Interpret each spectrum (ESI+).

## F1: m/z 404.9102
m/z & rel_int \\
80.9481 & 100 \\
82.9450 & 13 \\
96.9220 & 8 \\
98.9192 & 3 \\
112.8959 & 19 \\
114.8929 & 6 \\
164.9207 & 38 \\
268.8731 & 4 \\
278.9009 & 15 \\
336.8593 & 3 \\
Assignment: Reads as inorganic or metal-containing ion. tR 38 s.

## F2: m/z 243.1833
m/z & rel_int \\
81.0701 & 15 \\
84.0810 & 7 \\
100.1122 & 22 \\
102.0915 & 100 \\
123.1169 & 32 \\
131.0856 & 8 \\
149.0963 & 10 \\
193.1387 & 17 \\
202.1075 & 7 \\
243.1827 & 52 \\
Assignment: Low-mass fragments fit 123.1169 C9H15+, 102.0915 C5H12NO+, 100.1122 C6H14N+, 84.0810 C5H10N+, 81.0701 C6H9+. tR 42 s.

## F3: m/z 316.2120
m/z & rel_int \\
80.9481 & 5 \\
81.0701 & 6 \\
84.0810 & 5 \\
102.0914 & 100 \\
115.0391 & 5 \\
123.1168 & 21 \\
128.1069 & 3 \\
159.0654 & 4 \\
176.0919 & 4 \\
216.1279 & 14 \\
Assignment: Formula candidates: C16H30NO5+ (67% of fragment height). Top candidate: [M+H]+ of C16H29NO5. Under C16H30NO5+: peaks explained: 123.1168 C9H15+, 115.0391 C5H7O3+, 102.0914 C5H12NO+, 84.0810 C5H10N+, 81.0701 C6H9+. tR 45 s.

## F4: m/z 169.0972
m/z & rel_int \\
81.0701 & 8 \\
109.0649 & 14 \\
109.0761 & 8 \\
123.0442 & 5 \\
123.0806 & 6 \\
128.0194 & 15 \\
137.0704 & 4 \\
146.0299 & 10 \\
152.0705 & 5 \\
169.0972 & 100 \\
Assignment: Ion C8H13N2O2+, likely [M+H]+ of C8H12N2O2; structure open. tR 57 s.
Peak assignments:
- 81.0701: C6H9+ (loss of C2H4N2O2)
- 109.0649: C7H9O+ (loss of CH4N2O)
- 109.0761: C6H9N2+ (loss of C2H4O2)
- 123.0442: C7H7O2+ (loss of CH6N2)
- 137.0704: C7H9N2O+ (loss of CH4O)
- 152.0705: C8H10NO2+ (loss of NH3)
- 169.0972: C8H13N2O2+ precursor

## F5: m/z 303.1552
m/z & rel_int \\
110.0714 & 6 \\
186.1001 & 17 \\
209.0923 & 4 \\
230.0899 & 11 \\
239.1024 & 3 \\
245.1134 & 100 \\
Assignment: Best ion formula, uncertain: C13H23N2O6+. tR 58 s.
Peak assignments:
- 230.0899: C9H14N2O5+•
- 245.1134: C10H17N2O5+ (loss of C3H6O)
Structure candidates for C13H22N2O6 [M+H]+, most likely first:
- 0.45 Palythinol, COC1=C(NCC(=O)O)CC(O)(CO)CC1=NC(C)CO
- 0.55 something else

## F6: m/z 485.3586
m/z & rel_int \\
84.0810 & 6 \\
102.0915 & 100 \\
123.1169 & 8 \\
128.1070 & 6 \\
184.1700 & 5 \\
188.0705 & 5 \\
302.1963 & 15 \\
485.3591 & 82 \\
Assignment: Likely CC1(C)CC(OC(=O)CCC(=O)OC2CC(C)(C)N(CCO)C(C)(C)C2)CC(C)(C)N1CCO (C26H48N2O6, [M+H]+). tR 152 s.
Peak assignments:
- 84.0810: C5H10N+ tetrahydropyridinium (piperidine type)
- 102.0915: C5H12NO+
- 123.1169: C9H15+
- 128.1070: C7H14NO+
- 184.1700: C11H22NO+
- 188.0705: C11H10NO2+
- 302.1963: C15H28NO5+
- 485.3591: C26H49N2O6+ precursor
Structure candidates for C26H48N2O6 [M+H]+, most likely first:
- 0.72 CC1(C)CC(OC(=O)CCC(=O)OC2CC(C)(C)N(CCO)C(C)(C)C2)CC(C)(C)N1CCO
- 0.04 CCON1C(C)(C)CC(OC(=O)CCC(=O)OC2CC(C)(C)N(OCC)C(C)(C)C2)CC1(C)C
- 0.24 something else

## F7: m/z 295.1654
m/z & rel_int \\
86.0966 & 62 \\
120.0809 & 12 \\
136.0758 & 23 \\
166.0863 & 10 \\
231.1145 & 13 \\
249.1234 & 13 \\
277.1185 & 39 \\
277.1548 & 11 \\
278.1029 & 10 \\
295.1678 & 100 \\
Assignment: Losses from the precursor: H2O to 277.1548, C2H6O to 249.1234. Low-mass fragments fit 166.0863 C9H12NO2+, 136.0758 C8H10NO+, 120.0809 C8H10N+, 86.0966 C5H12N+. Often a marker: 136.0758 (tyrosine immonium), 120.0809 (phenylalanine immonium), 86.0966 (leucine or isoleucine immonium); isomers are possible. tR 153 s.

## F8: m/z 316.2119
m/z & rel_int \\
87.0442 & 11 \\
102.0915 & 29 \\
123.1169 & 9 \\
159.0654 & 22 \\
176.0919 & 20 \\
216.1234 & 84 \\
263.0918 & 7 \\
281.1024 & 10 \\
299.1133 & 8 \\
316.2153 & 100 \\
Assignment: Formula candidates: C16H30NO5+ (70% of fragment height). Top candidate: [M+H]+ of C16H29NO5. Under C16H30NO5+: fragments: 216.1234 C10H18NO4+, 176.0919 C7H14NO4+, 159.0654 C7H11O4+, 123.1169 C9H15+, 102.0915 C5H12NO+, 87.0442 C4H7O2+. tR 163 s.

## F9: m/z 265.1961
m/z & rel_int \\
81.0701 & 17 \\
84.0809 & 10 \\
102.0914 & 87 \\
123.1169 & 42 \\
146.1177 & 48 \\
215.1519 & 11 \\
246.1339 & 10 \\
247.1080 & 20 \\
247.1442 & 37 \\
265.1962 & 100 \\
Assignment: Low-mass fragments fit 146.1177 C7H16NO2+, 102.0914 C5H12NO+, 81.0701 C6H9+. tR 172 s.

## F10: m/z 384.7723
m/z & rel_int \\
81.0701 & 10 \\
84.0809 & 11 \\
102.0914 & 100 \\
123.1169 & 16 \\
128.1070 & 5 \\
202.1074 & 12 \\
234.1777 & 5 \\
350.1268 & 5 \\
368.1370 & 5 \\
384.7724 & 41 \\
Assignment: Low-mass fragments fit 123.1169 C9H15+, 102.0914 C5H12NO+, 84.0809 C5H10N+, 81.0701 C6H9+. tR 194 s.

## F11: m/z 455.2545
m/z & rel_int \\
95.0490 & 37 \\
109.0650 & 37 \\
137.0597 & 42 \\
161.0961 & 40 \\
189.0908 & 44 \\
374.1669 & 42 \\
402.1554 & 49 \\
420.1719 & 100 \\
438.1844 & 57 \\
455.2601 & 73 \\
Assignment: Low-mass fragments fit 137.0597 C8H9O2+, 109.0650 C7H9O+, 95.0490 C6H7O+. tR 341 s.

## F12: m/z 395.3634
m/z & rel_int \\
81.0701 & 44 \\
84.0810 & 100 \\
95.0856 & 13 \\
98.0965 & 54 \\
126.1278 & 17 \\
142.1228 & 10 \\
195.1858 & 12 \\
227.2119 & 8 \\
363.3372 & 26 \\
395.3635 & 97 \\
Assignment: Ion C24H47N2O2+, likely [M+H]+ of C24H46N2O2; structure open. tR 341 s.
Peak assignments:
- 81.0701: C6H9+
- 84.0810: C5H10N+
- 95.0856: C7H11+
- 98.0965: C6H12N+
- 126.1278: C8H16N+
- 142.1228: C8H16NO+
- 195.1858: C12H23N2+
- 227.2119: C13H27N2O+
- 363.3372: C23H43N2O+ (loss of CH4O)
- 395.3635: C24H47N2O2+ precursor

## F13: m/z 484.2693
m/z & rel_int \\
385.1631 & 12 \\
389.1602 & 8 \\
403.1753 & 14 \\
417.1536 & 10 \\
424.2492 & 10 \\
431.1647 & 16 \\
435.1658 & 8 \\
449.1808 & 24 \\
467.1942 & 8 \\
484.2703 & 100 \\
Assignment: Losses from the precursor: C2H4O2 to 424.2492. tR 350 s.

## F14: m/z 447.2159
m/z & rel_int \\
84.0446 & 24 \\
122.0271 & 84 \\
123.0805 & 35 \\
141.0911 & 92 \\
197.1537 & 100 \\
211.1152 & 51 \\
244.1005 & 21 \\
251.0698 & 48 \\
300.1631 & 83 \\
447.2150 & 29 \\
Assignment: Best ion formula, uncertain: C20H35N2O7S+. Class: Carboxylic acids and derivatives. tR 352 s.
Peak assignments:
- 84.0446: C4H6NO+
- 122.0271: C3H8NO2S+
- 123.0805: C8H11O+
- 141.0911: C8H13O2+
- 197.1537: C12H21O2+
- 211.1152: C12H19OS+
- 244.1005: C11H18NO3S+
- 251.0698: C8H15N2O5S+
- 300.1631: C15H26NO3S+
- 447.2150: C20H35N2O7S+ precursor

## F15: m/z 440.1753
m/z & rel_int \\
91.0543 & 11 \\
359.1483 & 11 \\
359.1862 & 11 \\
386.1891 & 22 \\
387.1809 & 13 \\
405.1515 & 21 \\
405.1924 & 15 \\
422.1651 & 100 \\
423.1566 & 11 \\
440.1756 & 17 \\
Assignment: Losses from the precursor: H2O to 422.1651. Low-mass fragments fit 91.0543 C7H7+. tR 354 s.

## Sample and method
Source given for the study: Ocean Environmental Samples
MS platform: Q Exactive
Study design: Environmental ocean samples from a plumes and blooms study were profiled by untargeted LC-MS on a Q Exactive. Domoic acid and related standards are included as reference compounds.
Method: Q Exactive LC-MS
Data set: 220420 PlumesBlooms EnvMetabOrbi
